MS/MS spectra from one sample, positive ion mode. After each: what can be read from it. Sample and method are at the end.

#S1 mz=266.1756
81.0704 ... 14.70 C6H9+
85.0653 ... 13.98 C5H9O+
93.0702 ... 10.68 C7H9+
95.0860 ... 12.99 C7H11+
99.0444 ... 30.47 C5H7O2+
99.0807 ... 10.74 C6H11O+
107.0858 ... 15.19 C8H11+
109.0650 ... 15.72 C7H9O+
113.0963 ... 12.92 C7H13O+
119.0857 ... 11.58 C9H11+
121.1012 ... 10.78
123.0806 ... 12.68
136.0755 ... 20.02 C8H10NO+
145.1010 ... 11.81 C11H13+
149.0980 ... 10.80
189.1272 ... 10.56 C13H17O+ loss of C2H7NO2
191.1064 ... 13.77 C12H15O2+ loss of C3H9NO
205.1221 ... 16.56 C13H17O2+ loss of C2H7NO
206.1537 ... 100.00 C13H20NO+ loss of C2H4O2
207.1601 ... 16.52
209.1169 ... 13.20 C12H17O3+ loss of C3H7N
213.1272 ... 11.58 C15H17O+ loss of 2 H2O + NH3
223.1326 ... 14.71 C13H19O3+ loss of C2H5N
224.1642 ... 42.82 C13H22NO2+ loss of C2H2O
231.1378 ... 43.51 C15H19O2+ loss of H2O + NH3
249.1521 ... 24.40
249.1883 ... 11.25
266.1794 ... 22.44
-> C15H24NO3+; most likely C15H23NO3 as [M+H]+. No structure assigned. Observed at 4.4 min.

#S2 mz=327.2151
81.0704 ... 26.95 C6H9+
83.0496 ... 25.81 C5H7O+
83.0860 ... 26.44 C6H11+
93.0702 ... 23.35 C7H9+
95.0859 ... 22.95 C7H11+
97.0651 ... 10.37 C6H9O+
97.1015 ... 17.49 C7H13+
99.0443 ... 38.06 C5H7O2+
99.0807 ... 7.74 C6H11O+
101.0600 ... 94.92 C5H9O2+
107.0857 ... 22.08 C8H11+
109.1014 ... 14.87 C8H13+
111.0442 ... 100.00 C6H7O2+
111.0806 ... 14.72 C7H11O+
112.0474 ... 7.84
119.0856 ... 7.30 C9H11+
121.1013 ... 18.07
123.0806 ... 8.54
123.1169 ... 7.27 C9H15+
125.0961 ... 16.08
127.1117 ... 8.08 C8H15O+
129.0546 ... 63.72 C6H9O3+
135.1166 ... 9.12 C10H15+
139.1116 ... 8.85 C9H15O+
147.0650 ... 33.67 C6H11O4+
163.1479 ... 38.57 C12H19+
181.1585 ... 27.03 C12H21O+
199.1689 ... 10.24 C12H23O2+
-> Tentative composition C18H31O5+. Observed at 4.8 min.

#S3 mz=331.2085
81.0712 ... 1.64
83.0496 ... 1.53 C5H7O+
93.0704 ... 1.80 C7H9+
95.0495 ... 2.28 C6H7O+
95.0859 ... 1.83 C7H11+
97.0652 ... 1.72 C6H9O+
99.0444 ... 4.05 C5H7O2+
107.0506 ... 1.64
107.0859 ... 2.27 C8H11+
109.0650 ... 2.80 C7H9O+
119.0857 ... 1.61 C9H11+
121.0649 ... 1.77 C8H9O+
123.0805 ... 2.66
125.0961 ... 3.32
127.0753 ... 2.03 C7H11O2+
137.0597 ... 7.23 C8H9O2+
143.1067 ... 1.86 C8H15O2+
145.1012 ... 1.66 C11H13+
149.0596 ... 2.21
149.0961 ... 1.71
151.0390 ... 1.98
151.0752 ... 2.79 C9H11O2+
153.0909 ... 1.51 C9H13O2+
163.0752 ... 4.15
167.0702 ... 3.96
181.0519 ... 1.57
189.0909 ... 1.70
331.2086 ... 100.00 C15H32NaO6+ precursor
-> Tentative composition C15H32NaO6+. Another ion of the same compound would help confirm this. Observed at 2.9 min.

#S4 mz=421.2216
81.0704 ... 3.46
93.0702 ... 2.82
95.0859 ... 4.02 C7H11+
97.0652 ... 3.52
107.0858 ... 2.26
109.1014 ... 2.72
125.0597 ... 2.65
263.2368 ... 2.06
341.2658 ... 100.00 C18H38NaO4+ loss of SO3
342.2692 ... 24.26
343.2717 ... 2.09
-> [M+Na]+ of C18H38O7S; probably 2-[2-(2-dodecoxyethoxy)ethoxy]ethyl hydrogen sulfate, CCCCCCCCCCCCOCCOCCOCCOS(=O)(=O)O or a near isomer. Observed at 5.4 min.
Possible structures for C18H38O7S [M+Na]+ (probability): 0.71 2-[2-(2-dodecoxyethoxy)ethoxy]ethyl hydrogen sulfate, CCCCCCCCCCCCOCCOCCOCCOS(=O)(=O)O; 0.29 something else

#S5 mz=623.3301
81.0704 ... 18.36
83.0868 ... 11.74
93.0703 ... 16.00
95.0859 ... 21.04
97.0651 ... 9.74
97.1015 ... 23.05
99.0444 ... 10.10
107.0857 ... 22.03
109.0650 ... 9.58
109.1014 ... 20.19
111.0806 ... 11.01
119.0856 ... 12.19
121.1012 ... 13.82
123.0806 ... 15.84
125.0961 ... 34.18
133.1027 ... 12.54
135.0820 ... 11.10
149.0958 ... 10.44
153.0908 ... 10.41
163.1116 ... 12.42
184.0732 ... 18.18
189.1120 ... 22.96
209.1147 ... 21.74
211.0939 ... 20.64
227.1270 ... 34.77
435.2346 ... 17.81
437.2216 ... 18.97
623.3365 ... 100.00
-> Low-mass fragments fit 163.1116 C11H15O+, 119.0856 C9H11+, 111.0806 C7H11O+, 109.1014 C8H13+, 109.0650 C7H9O+, 107.0857 C8H11+, 99.0444 C5H7O2+, 97.1015 C7H13+, 97.0651 C6H9O+, 95.0859 C7H11+, 93.0703 C7H9+, 81.0704 C6H9+. Formula: undetermined. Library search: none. Observed at 5.1 min.

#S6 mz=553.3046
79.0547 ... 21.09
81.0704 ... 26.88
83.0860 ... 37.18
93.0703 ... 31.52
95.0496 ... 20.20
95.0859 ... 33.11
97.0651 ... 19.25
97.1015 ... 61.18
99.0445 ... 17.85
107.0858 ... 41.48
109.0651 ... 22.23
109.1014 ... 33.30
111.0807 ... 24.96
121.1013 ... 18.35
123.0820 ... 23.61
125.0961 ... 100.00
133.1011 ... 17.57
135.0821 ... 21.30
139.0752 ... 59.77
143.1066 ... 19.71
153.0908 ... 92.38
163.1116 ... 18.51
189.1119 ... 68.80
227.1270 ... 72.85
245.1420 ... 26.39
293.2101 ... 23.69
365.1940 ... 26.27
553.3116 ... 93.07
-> Low-mass fragments fit 163.1116 C11H15O+, 143.1066 C8H15O2+, 133.1011 C10H13+, 111.0807 C7H11O+, 109.1014 C8H13+, 109.0651 C7H9O+, 107.0858 C8H11+, 99.0445 C5H7O2+, 97.1015 C7H13+, 97.0651 C6H9O+, 95.0859 C7H11+, 95.0496 C6H7O+, 93.0703 C7H9+, 83.0860 C6H11+, 81.0704 C6H9+, 79.0547 C6H7+. Formula: undetermined. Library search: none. Observed at 4.8 min.

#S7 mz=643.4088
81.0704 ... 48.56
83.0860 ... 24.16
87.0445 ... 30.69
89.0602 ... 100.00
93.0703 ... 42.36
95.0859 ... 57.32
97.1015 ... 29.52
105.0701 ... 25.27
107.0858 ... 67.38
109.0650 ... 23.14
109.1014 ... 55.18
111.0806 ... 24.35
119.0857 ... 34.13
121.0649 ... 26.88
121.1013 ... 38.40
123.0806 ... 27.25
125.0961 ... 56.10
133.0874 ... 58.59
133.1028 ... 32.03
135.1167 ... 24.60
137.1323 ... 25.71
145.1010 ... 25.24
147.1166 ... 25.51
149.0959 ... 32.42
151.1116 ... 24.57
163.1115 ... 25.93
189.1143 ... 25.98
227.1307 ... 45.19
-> Low-mass fragments fit 151.1116 C10H15O+, 147.1166 C11H15+, 145.1010 C11H13+, 137.1323 C10H17+, 135.1167 C10H15+, 121.0649 C8H9O+, 119.0857 C9H11+, 111.0806 C7H11O+, 109.1014 C8H13+, 109.0650 C7H9O+, 107.0858 C8H11+, 105.0701 C8H9+, 97.1015 C7H13+, 95.0859 C7H11+, 93.0703 C7H9+, 89.0602 C4H9O2+, 87.0445 C4H7O2+, 83.0860 C6H11+, 81.0704 C6H9+. Often a marker: 89.0602 (polyethylene glycol unit); isomers are possible. Formula: undetermined. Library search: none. Observed at 5.2 min.

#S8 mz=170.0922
83.0609 ... 44.68 C4H7N2+ loss of C3H5NO2
83.0869 ... 18.80
84.0448 ... 10.62 C4H6NO+ loss of C3H6N2O
84.0813 ... 8.76 C5H10N+ loss of C2H2N2O2
85.0766 ... 19.49 C4H9N2+ loss of C3H3NO2
86.0613 ... 7.74
87.0565 ... 8.20
89.0714 ... 99.85 C3H9N2O+ loss of C4H3NO
97.0763 ... 16.94 C5H9N2+ loss of C2H3NO2
98.0716 ... 42.68 C4H8N3+ loss of C3H4O2
99.0923 ... 11.82 C5H11N2+ loss of C2HNO2
100.0874 ... 9.56 C4H10N3+ loss of C3H2O2
109.0774 ... 7.65
110.0717 ... 22.06 C5H8N3+ loss of C2H4O2
111.0555 ... 12.95 C5H7N2O+ loss of C2H5NO
111.0919 ... 69.04 C6H11N2+ loss of CHNO2
112.0882 ... 15.88
113.1075 ... 13.21
124.0870 ... 100.00 C6H10N3+ loss of CH2O2
125.0724 ... 18.65
126.1026 ... 16.25 C6H12N3+ loss of CO2
127.0993 ... 8.75
128.0818 ... 13.39 C5H10N3O+ loss of C2H2O
130.0611 ... 70.46 C4H8N3O2+ loss of C3H4
142.0976 ... 12.14 C6H12N3O+ loss of CO
152.1201 ... 14.53
154.1338 ... 21.90
170.0949 ... 17.26
-> C7H12N3O2+; most likely C7H11N3O2 as [M+H]+. No structure assigned. Observed at 6.8 min.

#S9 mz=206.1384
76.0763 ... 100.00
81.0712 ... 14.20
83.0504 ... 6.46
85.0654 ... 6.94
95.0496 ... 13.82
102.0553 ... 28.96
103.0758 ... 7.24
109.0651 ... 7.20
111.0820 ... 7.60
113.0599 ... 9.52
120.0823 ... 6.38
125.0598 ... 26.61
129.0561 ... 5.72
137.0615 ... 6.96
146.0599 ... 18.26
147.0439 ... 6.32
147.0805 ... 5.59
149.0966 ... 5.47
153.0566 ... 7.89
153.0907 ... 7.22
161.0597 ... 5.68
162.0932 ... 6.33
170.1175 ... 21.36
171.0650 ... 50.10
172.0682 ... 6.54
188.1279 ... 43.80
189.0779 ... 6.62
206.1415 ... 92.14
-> Losses from the precursor: H2O to 188.1279, 2 H2O to 170.1175. Low-mass fragments fit 103.0758 C5H11O2+, 102.0553 C4H8NO2+, 85.0654 C5H9O+, 76.0763 C3H10NO+. Formula: undetermined. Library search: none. Observed at 0.6 min.

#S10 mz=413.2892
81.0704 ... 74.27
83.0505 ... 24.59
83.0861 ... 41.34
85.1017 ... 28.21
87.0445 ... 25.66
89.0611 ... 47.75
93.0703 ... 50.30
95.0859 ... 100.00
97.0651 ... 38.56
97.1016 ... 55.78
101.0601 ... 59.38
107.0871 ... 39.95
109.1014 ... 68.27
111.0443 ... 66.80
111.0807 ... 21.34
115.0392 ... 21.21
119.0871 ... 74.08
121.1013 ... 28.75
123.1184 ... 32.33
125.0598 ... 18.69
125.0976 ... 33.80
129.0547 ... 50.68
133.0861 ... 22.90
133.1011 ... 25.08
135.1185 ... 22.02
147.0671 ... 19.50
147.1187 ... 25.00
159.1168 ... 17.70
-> Low-mass fragments fit 159.1168 C12H15+, 133.1011 C10H13+, 133.0861 C6H13O3+, 129.0547 C6H9O3+, 125.0598 C7H9O2+, 115.0392 C5H7O3+, 111.0807 C7H11O+, 111.0443 C6H7O2+, 109.1014 C8H13+, 101.0601 C5H9O2+, 97.1016 C7H13+, 97.0651 C6H9O+, 95.0859 C7H11+, 93.0703 C7H9+, 87.0445 C4H7O2+, 85.1017 C6H13+, 83.0861 C6H11+, 81.0704 C6H9+. Often a marker: 133.0861 (polyethylene glycol unit); isomers are possible. Formula: undetermined. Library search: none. Observed at 5.6 min.

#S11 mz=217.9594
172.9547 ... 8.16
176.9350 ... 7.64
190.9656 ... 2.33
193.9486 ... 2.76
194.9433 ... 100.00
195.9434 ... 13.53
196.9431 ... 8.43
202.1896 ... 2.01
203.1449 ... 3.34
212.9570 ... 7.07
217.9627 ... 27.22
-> Likely inorganic or metal-containing ion. Observed at 9.0 min.

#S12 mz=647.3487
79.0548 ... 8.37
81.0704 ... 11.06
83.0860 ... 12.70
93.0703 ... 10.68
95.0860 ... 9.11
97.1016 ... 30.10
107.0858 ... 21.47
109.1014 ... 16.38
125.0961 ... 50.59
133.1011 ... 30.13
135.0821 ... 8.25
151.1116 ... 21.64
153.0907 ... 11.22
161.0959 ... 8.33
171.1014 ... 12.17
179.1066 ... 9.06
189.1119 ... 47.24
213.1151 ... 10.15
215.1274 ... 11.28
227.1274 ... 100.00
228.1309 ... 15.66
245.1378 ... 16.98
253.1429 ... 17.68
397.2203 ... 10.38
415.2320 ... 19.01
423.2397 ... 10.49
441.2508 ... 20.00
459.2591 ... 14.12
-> Low-mass fragments fit 171.1014 C9H15O3+, 151.1116 C10H15O+, 133.1011 C10H13+, 109.1014 C8H13+, 107.0858 C8H11+, 97.1016 C7H13+, 95.0860 C7H11+, 93.0703 C7H9+, 83.0860 C6H11+, 81.0704 C6H9+, 79.0548 C6H7+. Formula: undetermined. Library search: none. Observed at 4.7 min.

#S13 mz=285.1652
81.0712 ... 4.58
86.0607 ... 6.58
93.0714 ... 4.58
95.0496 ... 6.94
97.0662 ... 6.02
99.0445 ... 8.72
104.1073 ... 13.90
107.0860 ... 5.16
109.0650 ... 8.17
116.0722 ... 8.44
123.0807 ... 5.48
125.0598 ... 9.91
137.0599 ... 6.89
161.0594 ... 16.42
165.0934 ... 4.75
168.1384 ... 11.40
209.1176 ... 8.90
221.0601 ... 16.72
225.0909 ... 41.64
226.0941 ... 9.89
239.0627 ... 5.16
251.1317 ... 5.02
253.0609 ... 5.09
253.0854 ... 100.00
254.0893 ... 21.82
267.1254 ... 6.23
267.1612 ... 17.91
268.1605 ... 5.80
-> Low-mass fragments fit 168.1384 C10H18NO+, 125.0598 C7H9O2+, 109.0650 C7H9O+, 107.0860 C8H11+, 104.1073 C5H14NO+, 99.0445 C5H7O2+, 95.0496 C6H7O+, 86.0607 C4H8NO+. Formula: undetermined. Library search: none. Observed at 1.7 min.

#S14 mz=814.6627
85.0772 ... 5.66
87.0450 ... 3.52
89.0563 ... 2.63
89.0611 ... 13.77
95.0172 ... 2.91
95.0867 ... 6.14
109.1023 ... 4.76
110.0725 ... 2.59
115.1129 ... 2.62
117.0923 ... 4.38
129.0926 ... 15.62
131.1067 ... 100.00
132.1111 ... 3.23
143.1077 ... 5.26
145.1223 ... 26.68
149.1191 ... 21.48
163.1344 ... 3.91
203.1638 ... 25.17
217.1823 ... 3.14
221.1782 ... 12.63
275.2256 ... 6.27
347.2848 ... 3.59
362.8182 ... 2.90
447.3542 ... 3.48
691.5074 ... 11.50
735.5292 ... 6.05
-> Low-mass fragments fit 145.1223 C8H17O2+, 131.1067 C7H15O2+. Formula: undetermined. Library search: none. Observed at 6.4 min.

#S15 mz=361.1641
107.0494 ... 4.23 C7H7O+
121.0648 ... 4.86 C8H9O+
123.0443 ... 4.41 C7H7O2+
131.0491 ... 7.46 C9H7O+
137.0596 ... 7.39 C8H9O2+
151.0751 ... 5.74 C9H11O2+
153.0545 ... 4.35 C8H9O3+
155.0702 ... 5.24 C8H11O3+
157.0647 ... 4.53 C11H9O+
161.0594 ... 8.64 C10H9O2+
162.0674 ... 18.74 C10H10O2+•
163.0751 ... 13.02 C10H11O2+
165.0546 ... 7.76 C9H9O3+
167.0701 ... 29.81 C9H11O3+
181.0493 ... 100.00 C9H9O4+
181.0851 ... 26.44 C10H13O3+
182.0527 ... 12.24
189.0908 ... 20.10 C12H13O2+
191.0698 ... 3.48
199.0597 ... 4.07 C9H11O5+
207.1011 ... 3.46
253.0853 ... 3.42
257.1169 ... 4.61 C16H17O3+
285.1114 ... 8.60 C17H17O4+ loss of C3H8O2
313.1067 ... 9.84 C18H17O5+ loss of C2H8O
315.1218 ... 5.06 C18H19O5+ loss of C2H6O
317.1378 ... 4.16 C18H21O5+ loss of C2H4O
361.1622 ... 3.51 C20H25O6+ precursor
-> C20H25O6+; most likely C20H24O6 as [M+H]+. No structure assigned. Observed at 2.6 min.

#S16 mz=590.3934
83.0865 ... 3.72
85.0772 ... 9.10
85.1017 ... 19.97 C6H13+
87.0451 ... 4.01 C4H7O2+
89.0602 ... 100.00 C4H9O2+
90.0641 ... 2.70
97.1024 ... 8.20
110.0727 ... 2.18
111.1177 ... 3.06
117.0921 ... 3.04
121.1023 ... 2.72
125.0979 ... 2.55
133.0859 ... 59.77 C6H13O3+
177.1122 ... 16.96 C8H17O4+
195.1251 ... 2.47
227.1308 ... 2.42
283.1746 ... 16.25 C12H27O7+
299.2962 ... 3.97
343.3252 ... 4.36
427.3467 ... 2.76
447.3567 ... 2.65
450.3837 ... 2.49
493.4101 ... 56.64 C27H57O7+ loss of H3NO3S
494.4129 ... 24.60
494.7068 ... 2.44
495.4198 ... 3.44
510.4452 ... 11.00
511.4406 ... 2.87
-> Tentative composition C27H60NO10S+. Observed at 6.3 min.
Possible structures for C27H56O10S [M+NH4]+ (probability): 0.49 CCCCCCCCCCCCCCCOCCOCCOCCOCCOCCOCCOS(=O)(=O)O; 0.51 something else

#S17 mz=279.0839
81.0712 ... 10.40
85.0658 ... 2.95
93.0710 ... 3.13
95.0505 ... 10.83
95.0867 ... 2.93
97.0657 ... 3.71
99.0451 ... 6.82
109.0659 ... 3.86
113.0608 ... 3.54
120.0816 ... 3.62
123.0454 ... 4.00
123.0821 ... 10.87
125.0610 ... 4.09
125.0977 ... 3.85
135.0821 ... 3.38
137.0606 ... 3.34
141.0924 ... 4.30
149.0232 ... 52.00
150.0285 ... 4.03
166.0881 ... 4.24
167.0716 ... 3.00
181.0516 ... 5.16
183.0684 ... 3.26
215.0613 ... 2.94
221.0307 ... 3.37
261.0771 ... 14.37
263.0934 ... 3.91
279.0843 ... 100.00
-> Tentative composition C12H16NaO6+. This scan alone may not settle the call. Observed at 1.2 min.

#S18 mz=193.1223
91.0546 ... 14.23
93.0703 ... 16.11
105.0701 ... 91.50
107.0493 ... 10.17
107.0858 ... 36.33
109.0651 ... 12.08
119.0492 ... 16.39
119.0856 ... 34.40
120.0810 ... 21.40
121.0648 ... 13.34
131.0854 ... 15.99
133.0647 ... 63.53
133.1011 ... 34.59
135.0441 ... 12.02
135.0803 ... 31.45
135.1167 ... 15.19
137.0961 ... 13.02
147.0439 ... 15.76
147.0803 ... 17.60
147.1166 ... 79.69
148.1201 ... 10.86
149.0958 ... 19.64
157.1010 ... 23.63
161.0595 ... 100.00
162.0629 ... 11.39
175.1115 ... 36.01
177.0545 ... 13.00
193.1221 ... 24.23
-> Losses from the precursor: H2O to 175.1115, 2 H2O to 157.1010, CH2O2 to 147.1166, C2H4O2 to 133.1011. Low-mass fragments fit 147.1166 C11H15+, 137.0961 C9H13O+, 135.1167 C10H15+, 133.1011 C10H13+, 131.0854 C10H11+, 121.0648 C8H9O+, 120.0810 C8H10N+, 119.0856 C9H11+, 109.0651 C7H9O+, 107.0858 C8H11+, 107.0493 C7H7O+, 105.0701 C8H9+, 93.0703 C7H9+, 91.0546 C7H7+. Often a marker: 120.0810 (phenylalanine immonium); isomers are possible. Formula: undetermined. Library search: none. Observed at 2.3 min.

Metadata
Source given for the study: drinking fountain
Instrument: Q Exactive
Preparation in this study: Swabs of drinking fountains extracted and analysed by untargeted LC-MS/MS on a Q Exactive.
Setting: public drinking fountain
Material: drinking fountain swab
Project: Wide MS Course Human Habitat Group 5
Tags: Metabolomics, Meta-metabolimcs
